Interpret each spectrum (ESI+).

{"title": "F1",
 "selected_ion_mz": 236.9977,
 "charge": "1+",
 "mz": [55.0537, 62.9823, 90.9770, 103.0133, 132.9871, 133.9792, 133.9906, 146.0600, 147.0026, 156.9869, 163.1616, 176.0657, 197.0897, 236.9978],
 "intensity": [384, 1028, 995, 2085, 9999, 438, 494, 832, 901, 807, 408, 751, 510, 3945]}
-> Reads as inorganic or metal-containing ion. This scan alone may not settle the call. Observed at 21 s.

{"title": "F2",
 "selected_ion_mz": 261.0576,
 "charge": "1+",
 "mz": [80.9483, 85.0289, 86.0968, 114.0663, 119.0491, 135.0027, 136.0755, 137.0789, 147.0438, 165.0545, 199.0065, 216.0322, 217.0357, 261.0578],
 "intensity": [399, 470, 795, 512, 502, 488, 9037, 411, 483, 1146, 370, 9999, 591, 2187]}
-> Composition C8H14NaO8+; not identified further. This scan alone may not settle the call. Some main peaks are unassigned, so the spectrum may be mixed. Observed at 21 s.

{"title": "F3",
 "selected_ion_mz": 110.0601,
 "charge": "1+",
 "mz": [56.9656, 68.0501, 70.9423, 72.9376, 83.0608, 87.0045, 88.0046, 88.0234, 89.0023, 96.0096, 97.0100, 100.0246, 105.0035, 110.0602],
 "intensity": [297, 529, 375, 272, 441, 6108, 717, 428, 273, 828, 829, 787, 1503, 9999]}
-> Tentative composition C6H8NO+. The call may need more than this one scan. Observed at 21 s.

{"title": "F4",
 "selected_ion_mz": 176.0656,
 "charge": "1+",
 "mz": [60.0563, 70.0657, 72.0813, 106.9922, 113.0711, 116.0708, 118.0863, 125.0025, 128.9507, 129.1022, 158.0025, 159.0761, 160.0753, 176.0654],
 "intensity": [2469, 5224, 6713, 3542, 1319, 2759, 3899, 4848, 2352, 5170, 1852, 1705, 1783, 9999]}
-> Fragments with one fitting formula: 113.0711 C5H9N2O+. Observed at 22 s.

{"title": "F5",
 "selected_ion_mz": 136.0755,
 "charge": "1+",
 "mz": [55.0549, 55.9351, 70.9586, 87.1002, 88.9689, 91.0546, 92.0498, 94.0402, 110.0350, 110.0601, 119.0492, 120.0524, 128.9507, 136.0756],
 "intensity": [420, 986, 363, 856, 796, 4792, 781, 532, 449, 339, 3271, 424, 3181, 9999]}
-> Composition C8H10NO+; not identified further. This scan alone may not settle the call. Observed at 22 s.
Peak formulas, by exact mass: 136.0756 C8H10NO+ precursor; 119.0492 C8H7O+ (loss of NH3); 110.0601 C6H8NO+ (loss of C2H2); 92.0498 C6H6N+ (loss of C2H4O); 91.0546 C7H7+ (loss of CH3NO); 55.0549 C4H7+ (loss of C4H3NO)

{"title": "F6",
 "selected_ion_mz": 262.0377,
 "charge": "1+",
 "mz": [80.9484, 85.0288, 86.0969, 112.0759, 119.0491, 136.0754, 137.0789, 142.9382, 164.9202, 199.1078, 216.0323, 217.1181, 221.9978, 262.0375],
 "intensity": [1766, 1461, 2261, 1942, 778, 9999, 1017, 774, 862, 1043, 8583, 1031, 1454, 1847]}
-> Tentatively tyrosine O-sulfate, NC(Cc1ccc(OS(=O)(=O)O)cc1)C(=O)O (C9H11NO6S, [M+H]+). Likely class: Carboxylic acids and derivatives. Observed at 22 s.
Peak formulas, by exact mass: 262.0375 C9H12NO6S+ precursor; 216.0323 C8H10NO4S+ (loss of CH2O2); 136.0754 C8H10NO+ (loss of CH2O5S); 119.0491 C8H7O+ (loss of CH5NO5S); 112.0759 C6H10NO+ (loss of C3H2O5S); 85.0288 C4H5O2+ (loss of C5H7NO4S)
Ranked candidates for C9H11NO6S [M+H]+: tyrosine O-sulfate, NC(Cc1ccc(OS(=O)(=O)O)cc1)C(=O)O (0.63); N-sulfotyrosine, O=C(O)C(Cc1ccc(O)cc1)NS(=O)(=O)O (0.08); none of these (0.29)

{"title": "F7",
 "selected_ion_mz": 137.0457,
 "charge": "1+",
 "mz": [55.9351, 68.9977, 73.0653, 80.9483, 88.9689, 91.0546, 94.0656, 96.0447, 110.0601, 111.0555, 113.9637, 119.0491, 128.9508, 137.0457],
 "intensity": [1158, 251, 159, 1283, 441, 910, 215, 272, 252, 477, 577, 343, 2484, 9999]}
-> Composition C5H5N4O+; not identified further. This scan alone may not settle the call. Observed at 23 s.

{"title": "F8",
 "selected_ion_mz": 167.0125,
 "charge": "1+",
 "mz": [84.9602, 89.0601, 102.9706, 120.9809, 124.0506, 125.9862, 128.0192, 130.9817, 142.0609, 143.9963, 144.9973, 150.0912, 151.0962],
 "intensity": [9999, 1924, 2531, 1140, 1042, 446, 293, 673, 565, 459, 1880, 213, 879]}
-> Reads as inorganic or metal-containing ion. Observed at 23 s.

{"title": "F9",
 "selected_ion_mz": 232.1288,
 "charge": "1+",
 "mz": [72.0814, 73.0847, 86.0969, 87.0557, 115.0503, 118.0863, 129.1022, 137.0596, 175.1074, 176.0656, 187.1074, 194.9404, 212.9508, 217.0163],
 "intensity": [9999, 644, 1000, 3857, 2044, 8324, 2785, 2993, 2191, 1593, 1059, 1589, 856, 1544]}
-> [M+H]+ of C9H17N3O4; a weak lead is Gly-Gly-Val, CC(C)C(NC(=O)CNC(=O)CN)C(=O)O or something close to it. Likely class: Carboxylic acids and derivatives. Observed at 23 s.
Peak formulas, by exact mass: 187.1074 C8H15N2O3+ (loss of CH3NO); 176.0656 C5H10N3O4+ (loss of C4H8); 175.1074 C7H15N2O3+ (loss of C2H3NO); 137.0596 C8H9O2+ (loss of CH9N3O2); 129.1022 C6H13N2O+ (loss of C3H5NO3); 118.0863 C5H12NO2+ (loss of C4H6N2O2); 115.0503 C4H7N2O2+ (loss of C5H11NO2); 87.0557 C3H7N2O+ (loss of C6H11NO3); 86.0969 C5H12N+ (loss of C4H6N2O4); 72.0814 C4H10N+ (loss of C5H8N2O4)
Ranked candidates for C9H17N3O4 [M+H]+: Gly-Gly-Val, CC(C)C(NC(=O)CNC(=O)CN)C(=O)O (0.64); 2-[[2-[(2-aminoacetyl)amino]acetyl]amino]pentanoic acid, CCCC(NC(=O)CNC(=O)CN)C(=O)O (0.05); none of these (0.31)

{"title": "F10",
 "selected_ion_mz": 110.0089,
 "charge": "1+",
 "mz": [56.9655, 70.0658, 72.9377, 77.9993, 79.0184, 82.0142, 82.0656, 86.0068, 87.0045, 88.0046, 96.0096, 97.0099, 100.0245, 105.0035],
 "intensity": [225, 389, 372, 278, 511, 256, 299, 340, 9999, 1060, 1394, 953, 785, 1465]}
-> Likely magnesium adduct ion: MgC3H4NO2+. Observed at 24 s.

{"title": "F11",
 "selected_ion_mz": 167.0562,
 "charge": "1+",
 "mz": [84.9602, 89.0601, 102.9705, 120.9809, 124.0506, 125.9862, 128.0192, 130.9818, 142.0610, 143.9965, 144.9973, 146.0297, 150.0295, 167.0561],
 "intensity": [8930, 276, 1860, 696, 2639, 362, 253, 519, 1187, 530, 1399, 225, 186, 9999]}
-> Ion C6H7N4O2+, likely [M+H]+ of C6H6N4O2; structure open. Observed at 25 s.

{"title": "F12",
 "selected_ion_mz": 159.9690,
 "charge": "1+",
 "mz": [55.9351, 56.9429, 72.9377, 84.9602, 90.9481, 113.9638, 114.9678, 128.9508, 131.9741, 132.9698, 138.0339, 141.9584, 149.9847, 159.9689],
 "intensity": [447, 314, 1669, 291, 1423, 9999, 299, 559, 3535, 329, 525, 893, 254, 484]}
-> Reads as inorganic or metal-containing ion. Observed at 25 s.

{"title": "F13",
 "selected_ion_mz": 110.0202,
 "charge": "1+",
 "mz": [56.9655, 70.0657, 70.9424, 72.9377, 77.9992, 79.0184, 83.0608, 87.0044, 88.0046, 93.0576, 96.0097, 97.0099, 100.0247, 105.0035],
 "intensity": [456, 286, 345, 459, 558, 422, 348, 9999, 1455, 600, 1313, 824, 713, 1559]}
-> Likely magnesium adduct ion: MgC2H4N3O+. Observed at 25 s.

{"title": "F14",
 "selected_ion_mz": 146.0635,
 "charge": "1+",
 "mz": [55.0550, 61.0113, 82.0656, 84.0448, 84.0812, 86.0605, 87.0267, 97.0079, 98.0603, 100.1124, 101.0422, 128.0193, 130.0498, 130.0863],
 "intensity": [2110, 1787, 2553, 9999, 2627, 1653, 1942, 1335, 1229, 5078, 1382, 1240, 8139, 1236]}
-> Tentative composition C6H12NOS+. Observed at 26 s.
Peak formulas, by exact mass: 101.0422 C5H9S+ (loss of CH3NO); 98.0603 C5H8NO+ (loss of CH4S); 87.0267 C4H7S+ (loss of C2H5NO); 86.0605 C4H8NO+ (loss of C2H4S); 84.0812 C5H10N+ (loss of CH2OS); 84.0448 C4H6NO+ (loss of C2H6S); 82.0656 C5H8N+ (loss of CH4OS); 61.0113 C2H5S+ (loss of C4H7NO); 55.0550 C4H7+ (loss of C2H5NOS)
Ranked candidates for C6H11NOS [M+H]+: 5-methylsulfinylpentyl nitrile, C[S+]([O-])CCCCC#N (0.13); none of these (0.87)

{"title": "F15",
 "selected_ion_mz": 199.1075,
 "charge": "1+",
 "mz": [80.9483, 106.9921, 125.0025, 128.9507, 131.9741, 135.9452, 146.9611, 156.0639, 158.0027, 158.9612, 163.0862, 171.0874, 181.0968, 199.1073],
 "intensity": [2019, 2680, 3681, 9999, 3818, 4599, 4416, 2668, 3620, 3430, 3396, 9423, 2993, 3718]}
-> Tentative composition C9H15N2O3+. This scan alone may not settle the call. Some main peaks are unassigned, so the spectrum may be mixed. Observed at 26 s.

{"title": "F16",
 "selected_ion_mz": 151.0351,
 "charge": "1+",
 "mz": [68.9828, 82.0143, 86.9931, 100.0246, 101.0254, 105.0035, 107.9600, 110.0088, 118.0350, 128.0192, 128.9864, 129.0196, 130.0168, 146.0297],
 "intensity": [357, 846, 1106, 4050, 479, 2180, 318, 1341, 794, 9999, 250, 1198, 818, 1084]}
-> Likely magnesium adduct ion: MgC5H7N2O2+. Observed at 27 s.

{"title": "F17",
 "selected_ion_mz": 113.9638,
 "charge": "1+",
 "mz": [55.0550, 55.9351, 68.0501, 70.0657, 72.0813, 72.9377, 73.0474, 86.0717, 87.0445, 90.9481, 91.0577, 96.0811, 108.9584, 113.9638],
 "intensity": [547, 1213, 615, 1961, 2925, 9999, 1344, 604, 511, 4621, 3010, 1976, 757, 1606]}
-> Likely iron adduct ion: FeC2H4NO+. Observed at 27 s.

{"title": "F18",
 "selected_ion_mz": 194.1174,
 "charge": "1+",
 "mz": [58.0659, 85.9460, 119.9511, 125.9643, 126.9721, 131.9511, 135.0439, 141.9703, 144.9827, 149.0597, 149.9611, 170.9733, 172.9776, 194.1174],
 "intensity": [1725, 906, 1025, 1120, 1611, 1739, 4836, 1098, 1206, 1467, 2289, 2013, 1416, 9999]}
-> Composition C11H16NO2+; not identified further. This scan alone may not settle the call. Observed at 27 s.

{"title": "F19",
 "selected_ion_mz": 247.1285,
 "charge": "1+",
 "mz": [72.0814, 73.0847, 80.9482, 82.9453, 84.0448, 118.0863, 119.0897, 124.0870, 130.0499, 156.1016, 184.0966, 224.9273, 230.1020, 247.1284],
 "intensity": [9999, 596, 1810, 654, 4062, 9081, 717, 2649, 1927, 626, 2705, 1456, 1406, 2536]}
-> Tentatively gamma-glutamylvaline, CC(C)C(NC(=O)CCC(N)C(=O)O)C(=O)O (C10H18N2O5, [M+H]+). Likely class: Carboxylic acids and derivatives. Observed at 28 s.
Peak formulas, by exact mass: 247.1284 C10H19N2O5+ precursor; 230.1020 C10H16NO5+ (loss of NH3); 184.0966 C9H14NO3+ (loss of CH5NO2); 156.1016 C8H14NO2+ (loss of C2H5NO3); 130.0499 C5H8NO3+ (loss of C5H11NO2); 118.0863 C5H12NO2+ (loss of C5H7NO3); 84.0448 C4H6NO+ (loss of C6H13NO4); 72.0814 C4H10N+ (loss of C6H9NO5)
Ranked candidates for C10H18N2O5 [M+H]+: gamma-glutamylvaline, CC(C)C(NC(=O)CCC(N)C(=O)O)C(=O)O (0.68); 2-amino-5-[[(1S)-1-carboxybutyl]amino]-5-oxopentanoic acid, CCCC(NC(=O)CCC(N)C(=O)O)C(=O)O (0.04); none of these (0.28)

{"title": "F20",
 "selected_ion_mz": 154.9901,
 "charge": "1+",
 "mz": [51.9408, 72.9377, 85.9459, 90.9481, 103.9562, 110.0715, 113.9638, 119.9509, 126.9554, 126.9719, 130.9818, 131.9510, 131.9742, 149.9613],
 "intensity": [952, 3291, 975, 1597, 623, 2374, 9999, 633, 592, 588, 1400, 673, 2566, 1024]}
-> Reads as inorganic or metal-containing ion. Observed at 28 s.

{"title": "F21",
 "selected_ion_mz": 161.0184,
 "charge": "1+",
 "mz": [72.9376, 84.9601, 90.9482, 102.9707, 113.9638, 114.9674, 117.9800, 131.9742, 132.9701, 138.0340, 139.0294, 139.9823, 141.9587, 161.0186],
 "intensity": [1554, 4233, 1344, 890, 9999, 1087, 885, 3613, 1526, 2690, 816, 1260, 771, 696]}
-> Reads as inorganic or metal-containing ion. Observed at 29 s.

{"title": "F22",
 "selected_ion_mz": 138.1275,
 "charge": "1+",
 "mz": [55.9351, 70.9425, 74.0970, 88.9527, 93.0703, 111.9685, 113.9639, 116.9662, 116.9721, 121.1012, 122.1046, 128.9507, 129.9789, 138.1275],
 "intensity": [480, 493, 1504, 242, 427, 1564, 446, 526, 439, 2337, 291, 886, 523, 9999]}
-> Composition C9H16N+; not identified further. Observed at 29 s.

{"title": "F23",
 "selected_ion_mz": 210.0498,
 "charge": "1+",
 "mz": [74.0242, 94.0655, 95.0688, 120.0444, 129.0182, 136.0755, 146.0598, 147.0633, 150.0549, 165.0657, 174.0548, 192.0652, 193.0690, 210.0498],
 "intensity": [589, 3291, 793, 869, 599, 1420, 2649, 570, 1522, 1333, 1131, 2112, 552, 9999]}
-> Fragments with one fitting formula: 129.0182 C5H5O4+. Observed at 30 s.

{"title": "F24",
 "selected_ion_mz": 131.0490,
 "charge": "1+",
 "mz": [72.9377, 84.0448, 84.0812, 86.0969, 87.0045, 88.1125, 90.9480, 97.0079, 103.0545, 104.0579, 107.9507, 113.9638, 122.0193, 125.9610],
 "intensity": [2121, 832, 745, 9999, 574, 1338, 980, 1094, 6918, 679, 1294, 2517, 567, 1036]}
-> Neutral losses: CO to 103.0545. Fragments with one fitting formula: 103.0545 C8H7+, 84.0812 C5H10N+. Observed at 30 s.

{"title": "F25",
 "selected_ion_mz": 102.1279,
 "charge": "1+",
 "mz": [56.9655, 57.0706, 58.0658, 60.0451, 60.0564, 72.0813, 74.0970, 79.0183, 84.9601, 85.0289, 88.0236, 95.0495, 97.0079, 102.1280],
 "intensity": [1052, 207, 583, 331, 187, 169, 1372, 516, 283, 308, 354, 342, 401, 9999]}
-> Tentatively Triethylamine, CCN(CC)CC (C6H15N, [M+H]+). Observed at 31 s.

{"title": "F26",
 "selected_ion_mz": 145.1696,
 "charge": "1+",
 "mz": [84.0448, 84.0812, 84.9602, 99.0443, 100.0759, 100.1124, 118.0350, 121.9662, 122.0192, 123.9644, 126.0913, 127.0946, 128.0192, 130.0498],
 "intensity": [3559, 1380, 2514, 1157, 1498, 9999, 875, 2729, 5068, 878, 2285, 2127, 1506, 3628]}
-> Ion C8H21N2+, likely [M+H]+ of C8H20N2; structure open. Some main peaks are unassigned, so the spectrum may be mixed. Observed at 31 s.

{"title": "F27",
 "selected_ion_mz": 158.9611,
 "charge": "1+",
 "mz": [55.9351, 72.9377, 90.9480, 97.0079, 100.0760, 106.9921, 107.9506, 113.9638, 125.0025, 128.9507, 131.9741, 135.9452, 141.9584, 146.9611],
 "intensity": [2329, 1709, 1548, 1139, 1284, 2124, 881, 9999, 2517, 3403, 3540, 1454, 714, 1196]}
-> Reads as inorganic or metal-containing ion. Observed at 32 s.

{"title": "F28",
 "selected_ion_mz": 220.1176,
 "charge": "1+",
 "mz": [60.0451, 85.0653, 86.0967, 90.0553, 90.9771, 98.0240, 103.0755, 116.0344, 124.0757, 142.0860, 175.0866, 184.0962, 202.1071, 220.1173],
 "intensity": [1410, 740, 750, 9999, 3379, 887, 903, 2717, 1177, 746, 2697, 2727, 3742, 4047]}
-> [M+H]+ of C9H17NO5, probably pantothenic acid, CC(C)(CO)C(O)C(=O)NCCC(=O)O. Likely class: Organooxygen compounds. Observed at 32 s.
Peak formulas, by exact mass: 220.1173 C9H18NO5+ precursor; 202.1071 C9H16NO4+ (loss of H2O); 184.0962 C9H14NO3+ (loss of 2 H2O); 142.0860 C7H12NO2+ (loss of C2H6O3); 124.0757 C7H10NO+ (loss of C2H8O4); 116.0344 C4H6NO3+ (*C(=O)NCCC(=O)O); 103.0755 C5H11O2+ (*C(O)C(C)(C)CO); 98.0240 C4H4NO2+ (loss of C5H14O3); 90.0553 C3H8NO2+ (loss of C6H10O3); 86.0967 C5H12N+ (loss of C4H6O5); 85.0653 C5H9O+ (loss of C4H9NO4); 60.0451 C2H6NO+ (loss of C7H12O4)
Ranked candidates for C9H17NO5 [M+H]+: pantothenic acid, CC(C)(CO)C(O)C(=O)NCCC(=O)O (0.86); none of these (0.14)

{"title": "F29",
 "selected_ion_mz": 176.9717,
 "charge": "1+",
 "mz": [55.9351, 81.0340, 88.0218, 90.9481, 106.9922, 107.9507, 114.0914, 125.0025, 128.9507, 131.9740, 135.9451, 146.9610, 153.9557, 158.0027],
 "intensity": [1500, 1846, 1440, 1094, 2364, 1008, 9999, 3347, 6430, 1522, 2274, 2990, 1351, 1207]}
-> Reads as inorganic or metal-containing ion. Observed at 32 s.

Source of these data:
Organism: Homo sapiens
MS platform: Q Exactive
Sample metadata: material: blood plasma
Project: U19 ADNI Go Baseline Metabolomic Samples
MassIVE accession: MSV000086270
